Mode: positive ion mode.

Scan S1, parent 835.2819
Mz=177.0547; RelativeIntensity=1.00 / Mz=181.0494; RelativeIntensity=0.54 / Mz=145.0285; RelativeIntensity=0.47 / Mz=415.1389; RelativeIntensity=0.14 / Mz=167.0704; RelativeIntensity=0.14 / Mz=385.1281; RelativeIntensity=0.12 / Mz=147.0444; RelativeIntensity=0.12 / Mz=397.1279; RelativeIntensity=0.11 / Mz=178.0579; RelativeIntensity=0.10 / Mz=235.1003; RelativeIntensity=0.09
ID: Ion formula probably C43H47O17+. Observed at 254 s.
Fragment ions: 145.0285 C9H5O2+; 147.0444 C9H7O2+; 167.0704 C9H11O3+; 177.0547 C10H9O3+; 181.0494 C9H9O4+; 385.1281 C21H21O7+; 397.1279 C22H21O7+; 415.1389 C22H23O8+

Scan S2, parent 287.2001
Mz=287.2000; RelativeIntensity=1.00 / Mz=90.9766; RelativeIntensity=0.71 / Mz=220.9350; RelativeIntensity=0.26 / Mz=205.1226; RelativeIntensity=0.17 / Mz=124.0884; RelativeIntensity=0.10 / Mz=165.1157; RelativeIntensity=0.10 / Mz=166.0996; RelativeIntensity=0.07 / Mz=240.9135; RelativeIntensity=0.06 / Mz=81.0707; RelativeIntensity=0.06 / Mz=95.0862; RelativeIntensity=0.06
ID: Ion formula C19H27O2+; adduct and structure open. This scan alone may not settle the call. Observed at 256 s.

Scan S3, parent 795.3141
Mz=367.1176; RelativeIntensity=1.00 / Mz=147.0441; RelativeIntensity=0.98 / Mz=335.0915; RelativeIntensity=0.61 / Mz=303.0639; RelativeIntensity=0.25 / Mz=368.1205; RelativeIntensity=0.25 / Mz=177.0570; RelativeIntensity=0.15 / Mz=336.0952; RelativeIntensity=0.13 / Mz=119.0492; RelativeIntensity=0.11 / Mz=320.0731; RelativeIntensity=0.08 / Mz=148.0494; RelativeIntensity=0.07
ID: Ion formula probably C44H47N2O12+. Observed at 257 s.
Fragment ions: 119.0492 C8H7O+; 147.0441 C9H7O2+; 177.0570 C13H7N+•; 303.0639 C19H11O4+; 367.1176 C21H19O6+

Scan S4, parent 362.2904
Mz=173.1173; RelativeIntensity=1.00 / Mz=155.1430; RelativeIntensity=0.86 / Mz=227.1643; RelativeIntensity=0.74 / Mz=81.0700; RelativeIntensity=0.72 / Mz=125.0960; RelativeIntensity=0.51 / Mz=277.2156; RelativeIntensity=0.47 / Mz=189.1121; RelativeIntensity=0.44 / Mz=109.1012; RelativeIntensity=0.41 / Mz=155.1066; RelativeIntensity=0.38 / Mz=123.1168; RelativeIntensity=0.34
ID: Tentatively the lipid FA 19:1;O3 (C19H36O5, [M+NH4]+). Observed at 257 s.
Fragment ions: 81.0700 C6H9+; 109.1012 C8H13+; 123.1168 C9H15+; 125.0960 C8H13O+; 155.1066 C9H15O2+; 155.1430 C10H19O+; 173.1173 C9H17O3+; 189.1121 C9H17O4+; 277.2156 C18H29O2+

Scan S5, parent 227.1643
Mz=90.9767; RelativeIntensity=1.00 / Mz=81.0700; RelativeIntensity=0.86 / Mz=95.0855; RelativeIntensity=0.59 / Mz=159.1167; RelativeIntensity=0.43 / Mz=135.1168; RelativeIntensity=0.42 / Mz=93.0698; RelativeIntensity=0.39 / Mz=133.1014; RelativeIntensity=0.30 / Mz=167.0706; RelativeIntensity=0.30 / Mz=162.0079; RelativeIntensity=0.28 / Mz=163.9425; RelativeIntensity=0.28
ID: Likely formula C13H22O3 ([M+H]+, ion C13H23O3+). Observed at 258 s.
Fragment ions: 81.0700 C6H9+; 93.0698 C7H9+; 95.0855 C7H11+; 133.1014 C10H13+; 135.1168 C10H15+; 159.1167 C12H15+
Candidates for C13H22O3 [M+H]+, with the chance of each: methyl 7-(2-oxocyclopentyl)heptanoate, COC(=O)CCCCCCC1CCCC1=O (10%); Methyl dihydrojasmonate, CCCCCC1C(=O)CCC1CC(=O)OC (3%); not listed (87%)

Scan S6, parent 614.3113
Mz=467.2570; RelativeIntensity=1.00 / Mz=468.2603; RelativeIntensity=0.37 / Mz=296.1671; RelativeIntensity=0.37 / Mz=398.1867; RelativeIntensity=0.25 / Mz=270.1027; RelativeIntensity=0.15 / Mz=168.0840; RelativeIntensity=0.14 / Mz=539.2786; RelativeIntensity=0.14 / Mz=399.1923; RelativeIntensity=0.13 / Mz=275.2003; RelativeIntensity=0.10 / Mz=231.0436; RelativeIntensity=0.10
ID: Likely formula C29H47N3O9S ([M+H]+, ion C29H48N3O9S+). Likely class: Carboxylic acids and derivatives. This ion alone may not settle the call. Observed at 258 s.
Fragment ions: 168.0840 C9H14NS+; 270.1027 C18H12N3+; 275.2003 C18H27O2+; 296.1671 C16H26NO2S+; 539.2786 C27H43N2O7S+

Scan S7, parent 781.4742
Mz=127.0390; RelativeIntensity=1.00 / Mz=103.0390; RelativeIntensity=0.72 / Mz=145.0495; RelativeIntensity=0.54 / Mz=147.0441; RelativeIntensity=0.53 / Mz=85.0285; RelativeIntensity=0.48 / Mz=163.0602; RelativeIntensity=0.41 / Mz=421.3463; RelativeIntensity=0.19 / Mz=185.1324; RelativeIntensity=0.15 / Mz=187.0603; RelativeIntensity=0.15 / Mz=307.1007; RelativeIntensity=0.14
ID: By mass alone: 103.0390 C4H7O3+, 85.0285 C4H5O2+. Formula: undetermined. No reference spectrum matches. Observed at 258 s.

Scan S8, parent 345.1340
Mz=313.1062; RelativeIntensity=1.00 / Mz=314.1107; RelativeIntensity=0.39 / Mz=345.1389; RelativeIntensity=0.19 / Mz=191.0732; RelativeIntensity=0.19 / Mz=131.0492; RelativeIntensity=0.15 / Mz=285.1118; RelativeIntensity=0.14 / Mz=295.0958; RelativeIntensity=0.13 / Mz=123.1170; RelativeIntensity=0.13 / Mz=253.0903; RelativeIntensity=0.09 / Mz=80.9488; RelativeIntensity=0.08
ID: Mass differences fit CH4O to 313.1062, C2H4O2 to 285.1118. By mass alone: 123.1170 C9H15+. Formula: undetermined. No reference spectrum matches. Observed at 259 s.

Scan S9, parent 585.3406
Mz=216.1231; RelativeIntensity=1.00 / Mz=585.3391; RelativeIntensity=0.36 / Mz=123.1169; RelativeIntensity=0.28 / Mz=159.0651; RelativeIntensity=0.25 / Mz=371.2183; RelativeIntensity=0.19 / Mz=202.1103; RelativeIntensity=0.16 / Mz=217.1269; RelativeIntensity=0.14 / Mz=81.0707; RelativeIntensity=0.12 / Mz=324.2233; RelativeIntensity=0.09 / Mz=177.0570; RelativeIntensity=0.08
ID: By mass alone: 123.1169 C9H15+, 81.0707 C6H9+. Formula: undetermined. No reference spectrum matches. Observed at 259 s.

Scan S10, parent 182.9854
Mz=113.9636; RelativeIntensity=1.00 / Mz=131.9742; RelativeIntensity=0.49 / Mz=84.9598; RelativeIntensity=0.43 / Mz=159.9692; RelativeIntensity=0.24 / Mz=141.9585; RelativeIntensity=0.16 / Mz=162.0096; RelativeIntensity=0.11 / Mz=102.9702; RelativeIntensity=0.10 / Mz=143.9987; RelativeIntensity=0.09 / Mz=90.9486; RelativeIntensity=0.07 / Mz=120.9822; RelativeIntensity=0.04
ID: Reads as inorganic or metal-containing ion. Observed at 261 s.

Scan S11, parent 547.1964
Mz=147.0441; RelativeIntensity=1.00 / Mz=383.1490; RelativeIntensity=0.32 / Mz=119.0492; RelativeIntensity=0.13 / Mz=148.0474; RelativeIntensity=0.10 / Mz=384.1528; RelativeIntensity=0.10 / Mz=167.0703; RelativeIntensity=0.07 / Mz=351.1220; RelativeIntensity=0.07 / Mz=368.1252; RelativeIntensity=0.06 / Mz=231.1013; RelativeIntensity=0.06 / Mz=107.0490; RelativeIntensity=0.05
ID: Likely formula C31H30O9 ([M+H]+, ion C31H31O9+). Observed at 262 s.
Fragment ions: 107.0490 C7H7O+; 119.0492 C8H7O+; 147.0441 C9H7O2+; 167.0703 C9H11O3+; 231.1013 C14H15O3+; 351.1220 C21H19O5+; 383.1490 C22H23O6+

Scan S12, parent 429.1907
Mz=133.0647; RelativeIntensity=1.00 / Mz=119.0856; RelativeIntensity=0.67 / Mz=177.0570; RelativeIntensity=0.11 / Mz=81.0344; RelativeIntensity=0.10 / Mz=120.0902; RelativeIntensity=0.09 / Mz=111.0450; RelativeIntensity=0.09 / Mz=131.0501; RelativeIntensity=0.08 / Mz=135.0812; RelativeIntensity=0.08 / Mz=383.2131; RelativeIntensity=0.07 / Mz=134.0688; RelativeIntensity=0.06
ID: Ion formula probably C24H29O7+. Observed at 262 s.
Fragment ions: 81.0344 C5H5O+; 111.0450 C6H7O2+; 119.0856 C9H11+; 131.0501 C9H7O+; 133.0647 C9H9O+; 135.0812 C9H11O+

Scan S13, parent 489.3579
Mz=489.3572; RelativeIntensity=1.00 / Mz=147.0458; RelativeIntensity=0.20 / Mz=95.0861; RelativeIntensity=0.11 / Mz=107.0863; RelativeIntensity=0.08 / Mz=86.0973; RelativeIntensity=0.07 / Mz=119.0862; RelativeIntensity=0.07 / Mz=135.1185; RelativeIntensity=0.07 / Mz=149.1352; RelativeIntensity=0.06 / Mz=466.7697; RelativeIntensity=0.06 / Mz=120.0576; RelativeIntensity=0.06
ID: By mass alone: 119.0862 C9H11+, 107.0863 C8H11+, 95.0861 C7H11+, 86.0973 C5H12N+. Often a marker: 86.0973 (leucine or isoleucine immonium); isomers are possible. Formula: undetermined. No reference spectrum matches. Observed at 263 s.

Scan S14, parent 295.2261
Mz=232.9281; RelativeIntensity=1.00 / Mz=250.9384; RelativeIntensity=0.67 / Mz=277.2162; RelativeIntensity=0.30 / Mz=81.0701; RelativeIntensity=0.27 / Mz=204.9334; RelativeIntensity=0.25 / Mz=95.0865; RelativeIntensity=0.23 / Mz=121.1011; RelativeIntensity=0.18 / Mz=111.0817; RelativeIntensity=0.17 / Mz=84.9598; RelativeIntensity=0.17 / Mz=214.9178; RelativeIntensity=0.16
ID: Ion formula probably C18H31O3+. Much of the strong signal is not assigned to this ion. Observed at 263 s.

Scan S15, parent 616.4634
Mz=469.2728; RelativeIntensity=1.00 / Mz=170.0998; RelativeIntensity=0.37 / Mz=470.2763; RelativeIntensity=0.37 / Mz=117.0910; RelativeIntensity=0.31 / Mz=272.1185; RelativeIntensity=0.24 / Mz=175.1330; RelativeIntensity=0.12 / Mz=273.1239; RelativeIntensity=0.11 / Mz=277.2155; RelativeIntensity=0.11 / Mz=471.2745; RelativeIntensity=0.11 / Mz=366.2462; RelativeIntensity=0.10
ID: Ion formula probably C30H66NO11+. Much of the strong signal is not assigned to this ion. Observed at 267 s.

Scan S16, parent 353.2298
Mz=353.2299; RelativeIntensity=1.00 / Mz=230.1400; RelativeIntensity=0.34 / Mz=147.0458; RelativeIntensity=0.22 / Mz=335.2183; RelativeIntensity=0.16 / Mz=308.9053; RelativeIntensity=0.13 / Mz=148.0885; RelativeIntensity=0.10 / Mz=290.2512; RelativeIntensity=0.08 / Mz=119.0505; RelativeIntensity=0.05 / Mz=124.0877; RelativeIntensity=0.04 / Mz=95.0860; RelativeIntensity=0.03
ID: Mass differences fit H2O to 335.2183. By mass alone: 95.0860 C7H11+. Formula: undetermined. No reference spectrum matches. Observed at 268 s.

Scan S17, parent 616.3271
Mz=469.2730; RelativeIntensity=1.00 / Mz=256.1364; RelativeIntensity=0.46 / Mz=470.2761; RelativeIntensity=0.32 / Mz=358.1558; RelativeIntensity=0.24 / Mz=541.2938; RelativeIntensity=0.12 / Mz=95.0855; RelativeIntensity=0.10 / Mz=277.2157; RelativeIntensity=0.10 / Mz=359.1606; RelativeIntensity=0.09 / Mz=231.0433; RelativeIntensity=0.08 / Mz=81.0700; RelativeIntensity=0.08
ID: Mass differences fit C2H5NO2 to 541.2938. By mass alone: 95.0855 C7H11+, 81.0700 C6H9+. Formula: undetermined. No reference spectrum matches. Observed at 269 s.

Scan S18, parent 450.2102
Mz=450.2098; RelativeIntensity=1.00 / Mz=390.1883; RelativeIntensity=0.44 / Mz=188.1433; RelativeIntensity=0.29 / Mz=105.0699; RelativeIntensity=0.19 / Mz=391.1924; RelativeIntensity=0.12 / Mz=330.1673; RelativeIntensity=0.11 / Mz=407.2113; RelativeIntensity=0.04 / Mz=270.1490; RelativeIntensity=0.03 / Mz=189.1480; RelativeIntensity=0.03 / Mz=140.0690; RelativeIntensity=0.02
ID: Mass differences fit C2H4O2 to 390.1883. By mass alone: 105.0699 C8H9+. Formula: undetermined. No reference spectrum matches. Observed at 270 s.

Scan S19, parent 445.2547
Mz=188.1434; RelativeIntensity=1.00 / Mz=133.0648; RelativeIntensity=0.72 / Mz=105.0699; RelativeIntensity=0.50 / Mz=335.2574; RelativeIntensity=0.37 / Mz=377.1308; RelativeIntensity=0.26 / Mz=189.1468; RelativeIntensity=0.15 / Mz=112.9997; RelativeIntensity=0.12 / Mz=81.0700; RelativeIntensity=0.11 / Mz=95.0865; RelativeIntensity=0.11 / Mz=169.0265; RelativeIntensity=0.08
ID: By mass alone: 105.0699 C8H9+, 95.0865 C7H11+, 81.0700 C6H9+. Formula: undetermined. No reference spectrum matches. Observed at 270 s.

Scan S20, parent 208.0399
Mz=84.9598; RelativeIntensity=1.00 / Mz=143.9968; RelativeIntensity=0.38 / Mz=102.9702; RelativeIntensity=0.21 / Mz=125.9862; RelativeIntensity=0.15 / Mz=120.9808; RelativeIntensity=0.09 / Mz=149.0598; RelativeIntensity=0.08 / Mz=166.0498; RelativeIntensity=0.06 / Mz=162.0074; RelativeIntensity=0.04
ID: Reads as calcium adduct ion (CaC7H10N3O2+). Observed at 271 s.

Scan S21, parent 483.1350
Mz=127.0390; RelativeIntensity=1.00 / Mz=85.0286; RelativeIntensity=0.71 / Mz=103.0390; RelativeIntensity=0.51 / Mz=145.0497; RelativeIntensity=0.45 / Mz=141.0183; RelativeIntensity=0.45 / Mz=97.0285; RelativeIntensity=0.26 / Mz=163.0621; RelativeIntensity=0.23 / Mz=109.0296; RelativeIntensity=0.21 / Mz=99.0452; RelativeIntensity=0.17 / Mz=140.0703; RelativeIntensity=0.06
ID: Ion formula probably C18H27O15+. Observed at 272 s.
Fragment ions: 85.0286 C4H5O2+; 97.0285 C5H5O2+; 99.0452 C5H7O2+; 103.0390 C4H7O3+; 127.0390 C6H7O3+; 141.0183 C6H5O4+; 145.0497 C6H9O4+

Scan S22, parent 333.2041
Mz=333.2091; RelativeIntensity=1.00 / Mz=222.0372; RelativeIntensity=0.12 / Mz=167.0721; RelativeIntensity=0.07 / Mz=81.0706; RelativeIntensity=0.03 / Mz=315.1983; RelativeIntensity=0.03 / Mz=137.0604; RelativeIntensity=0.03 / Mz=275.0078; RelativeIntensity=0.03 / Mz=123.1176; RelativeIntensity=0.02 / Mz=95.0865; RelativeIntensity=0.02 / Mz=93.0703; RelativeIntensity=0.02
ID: By mass alone: 123.1176 C9H15+, 95.0865 C7H11+, 93.0703 C7H9+, 81.0706 C6H9+. Formula: undetermined. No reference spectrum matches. Observed at 272 s.

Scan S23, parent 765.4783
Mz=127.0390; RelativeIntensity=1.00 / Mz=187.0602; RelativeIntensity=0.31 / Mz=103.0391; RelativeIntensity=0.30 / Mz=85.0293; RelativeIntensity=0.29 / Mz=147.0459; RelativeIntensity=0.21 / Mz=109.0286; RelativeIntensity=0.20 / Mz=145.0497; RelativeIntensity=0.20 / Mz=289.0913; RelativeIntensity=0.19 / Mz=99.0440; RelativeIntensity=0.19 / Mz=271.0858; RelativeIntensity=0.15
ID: Likely formula C42H68O12 ([M+H]+, ion C42H69O12+). Observed at 272 s.
Fragment ions: 85.0293 C4H5O2+; 99.0440 C5H7O2+; 103.0391 C4H7O3+; 109.0286 C6H5O2+; 127.0390 C6H7O3+; 145.0497 C6H9O4+; 187.0602 C8H11O5+; 289.0913 C12H17O8+

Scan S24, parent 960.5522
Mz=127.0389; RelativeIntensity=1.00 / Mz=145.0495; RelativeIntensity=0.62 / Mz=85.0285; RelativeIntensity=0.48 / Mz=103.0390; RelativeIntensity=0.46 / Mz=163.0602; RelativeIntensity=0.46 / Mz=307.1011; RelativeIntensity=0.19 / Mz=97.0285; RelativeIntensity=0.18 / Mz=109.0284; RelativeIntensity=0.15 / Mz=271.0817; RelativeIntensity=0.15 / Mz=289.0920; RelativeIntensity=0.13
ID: Ion formula probably C48H82NO18+. Observed at 273 s.
Fragment ions: 85.0285 C4H5O2+; 97.0285 C5H5O2+; 103.0390 C4H7O3+; 109.0284 C6H5O2+; 127.0389 C6H7O3+; 145.0495 C6H9O4+; 163.0602 C6H11O5+; 271.0817 C12H15O7+; 289.0920 C12H17O8+; 307.1011 C12H19O9+

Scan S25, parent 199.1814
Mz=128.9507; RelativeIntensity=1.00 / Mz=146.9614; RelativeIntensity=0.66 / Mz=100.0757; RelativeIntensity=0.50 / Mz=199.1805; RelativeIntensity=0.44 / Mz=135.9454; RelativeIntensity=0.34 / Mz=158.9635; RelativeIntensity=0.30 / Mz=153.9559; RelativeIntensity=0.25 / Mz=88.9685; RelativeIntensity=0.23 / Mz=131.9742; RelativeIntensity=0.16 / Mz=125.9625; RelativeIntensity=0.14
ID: Ion formula probably C11H23N2O+. This spectrum alone may not be enough to confirm it. Much of the strong signal is not assigned to this ion. Observed at 273 s.

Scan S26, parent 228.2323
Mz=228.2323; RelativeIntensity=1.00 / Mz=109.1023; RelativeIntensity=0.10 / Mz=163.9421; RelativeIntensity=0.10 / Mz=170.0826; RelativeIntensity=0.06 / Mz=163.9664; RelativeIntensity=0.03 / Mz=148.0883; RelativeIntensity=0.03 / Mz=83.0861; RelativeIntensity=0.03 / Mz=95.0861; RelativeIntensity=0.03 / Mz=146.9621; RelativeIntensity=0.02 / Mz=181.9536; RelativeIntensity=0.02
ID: Ion formula probably C14H30NO+. This scan alone may not settle the call. Observed at 273 s.

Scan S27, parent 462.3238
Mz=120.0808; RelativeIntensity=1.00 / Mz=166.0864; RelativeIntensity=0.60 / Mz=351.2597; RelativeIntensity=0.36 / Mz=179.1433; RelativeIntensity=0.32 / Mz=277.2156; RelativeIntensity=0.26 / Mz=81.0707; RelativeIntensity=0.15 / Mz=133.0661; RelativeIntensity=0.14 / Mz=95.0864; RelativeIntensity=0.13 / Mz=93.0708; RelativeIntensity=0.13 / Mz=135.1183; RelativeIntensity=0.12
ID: Ion formula probably C27H44NO5+. This spectrum alone may not be enough to confirm it. Observed at 274 s.
Fragment ions: 81.0707 C6H9+; 93.0708 C7H9+; 95.0864 C7H11+; 120.0808 C8H10N+; 166.0864 C9H12NO2+; 179.1433 C12H19O+; 277.2156 C18H29O2+

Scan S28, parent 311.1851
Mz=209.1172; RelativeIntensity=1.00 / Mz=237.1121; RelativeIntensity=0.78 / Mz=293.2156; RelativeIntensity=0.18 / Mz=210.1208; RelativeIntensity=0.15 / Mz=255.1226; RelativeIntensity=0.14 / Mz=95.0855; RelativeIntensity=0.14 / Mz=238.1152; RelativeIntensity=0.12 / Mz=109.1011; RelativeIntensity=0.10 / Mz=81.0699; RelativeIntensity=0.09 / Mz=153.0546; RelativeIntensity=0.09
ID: Likely formula C17H26O5 ([M+H]+, ion C17H27O5+). Observed at 274 s.
Fragment ions: 81.0699 C6H9+; 95.0855 C7H11+; 109.1011 C8H13+; 153.0546 C8H9O3+; 209.1172 C12H17O3+; 237.1121 C13H17O4+; 255.1226 C13H19O5+

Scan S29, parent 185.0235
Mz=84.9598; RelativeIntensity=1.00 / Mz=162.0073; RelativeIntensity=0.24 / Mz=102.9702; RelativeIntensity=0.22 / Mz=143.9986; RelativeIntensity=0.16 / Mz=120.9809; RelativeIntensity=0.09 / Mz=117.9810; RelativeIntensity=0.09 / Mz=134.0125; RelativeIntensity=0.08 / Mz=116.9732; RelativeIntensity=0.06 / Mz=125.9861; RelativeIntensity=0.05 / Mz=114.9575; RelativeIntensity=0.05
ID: Reads as calcium adduct ion (CaC5H9N2O3+). Observed at 274 s.

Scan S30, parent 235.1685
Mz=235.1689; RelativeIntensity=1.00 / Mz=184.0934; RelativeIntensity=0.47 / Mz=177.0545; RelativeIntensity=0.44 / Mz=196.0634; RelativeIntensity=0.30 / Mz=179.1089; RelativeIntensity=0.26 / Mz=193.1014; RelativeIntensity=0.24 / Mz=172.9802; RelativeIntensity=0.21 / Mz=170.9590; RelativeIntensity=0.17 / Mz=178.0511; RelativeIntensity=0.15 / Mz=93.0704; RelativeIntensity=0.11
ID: Ion formula C15H23O2+; adduct and structure open. This scan alone may not settle the call. Much of the strong signal is not assigned to this ion. Observed at 275 s.

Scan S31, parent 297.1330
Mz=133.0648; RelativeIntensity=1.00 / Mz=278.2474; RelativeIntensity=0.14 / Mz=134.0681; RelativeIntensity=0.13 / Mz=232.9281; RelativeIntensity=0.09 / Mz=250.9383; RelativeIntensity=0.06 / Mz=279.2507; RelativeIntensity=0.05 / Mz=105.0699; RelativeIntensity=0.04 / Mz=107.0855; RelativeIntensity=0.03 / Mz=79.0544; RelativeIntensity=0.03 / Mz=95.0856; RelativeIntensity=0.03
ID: Ion formula probably C15H21O6+. Observed at 276 s.
Fragment ions: 133.0648 C9H9O+

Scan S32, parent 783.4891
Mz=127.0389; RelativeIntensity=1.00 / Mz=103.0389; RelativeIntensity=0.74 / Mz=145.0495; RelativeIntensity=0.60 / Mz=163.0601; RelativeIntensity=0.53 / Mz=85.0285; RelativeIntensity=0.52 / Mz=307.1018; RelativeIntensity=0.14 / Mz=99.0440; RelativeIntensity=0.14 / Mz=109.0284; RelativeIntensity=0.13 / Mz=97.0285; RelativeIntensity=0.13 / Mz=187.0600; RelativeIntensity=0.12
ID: By mass alone: 103.0389 C4H7O3+, 85.0285 C4H5O2+. Formula: undetermined. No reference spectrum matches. Observed at 277 s.

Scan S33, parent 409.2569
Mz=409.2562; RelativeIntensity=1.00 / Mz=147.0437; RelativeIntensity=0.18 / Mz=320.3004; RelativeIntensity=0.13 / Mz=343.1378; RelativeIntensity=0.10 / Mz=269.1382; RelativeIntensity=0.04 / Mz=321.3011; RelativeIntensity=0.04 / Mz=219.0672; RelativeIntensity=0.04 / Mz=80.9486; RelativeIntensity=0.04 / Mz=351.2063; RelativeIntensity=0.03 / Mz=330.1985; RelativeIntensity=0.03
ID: Ion formula probably C23H37O6+. This scan alone may not settle the call. Observed at 277 s.

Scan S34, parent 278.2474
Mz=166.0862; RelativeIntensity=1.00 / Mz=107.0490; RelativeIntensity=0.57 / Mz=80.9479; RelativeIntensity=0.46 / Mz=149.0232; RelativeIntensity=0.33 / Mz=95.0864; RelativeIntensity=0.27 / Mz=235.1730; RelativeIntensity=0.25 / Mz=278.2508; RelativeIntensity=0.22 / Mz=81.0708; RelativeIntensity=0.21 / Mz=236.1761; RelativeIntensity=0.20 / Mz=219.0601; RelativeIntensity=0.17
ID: Ion formula C18H32NO+; adduct and structure open. This scan alone may not settle the call. Much of the strong signal is not assigned to this ion. Observed at 277 s.

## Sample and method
Organism: Zea mays with Bacillus subtilis
Acquired on: Q-Exactive
Preparation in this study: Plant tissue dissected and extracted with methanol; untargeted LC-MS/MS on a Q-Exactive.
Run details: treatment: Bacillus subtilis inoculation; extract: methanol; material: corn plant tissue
Dataset: Corn-Bacillus Interaction V
Keywords: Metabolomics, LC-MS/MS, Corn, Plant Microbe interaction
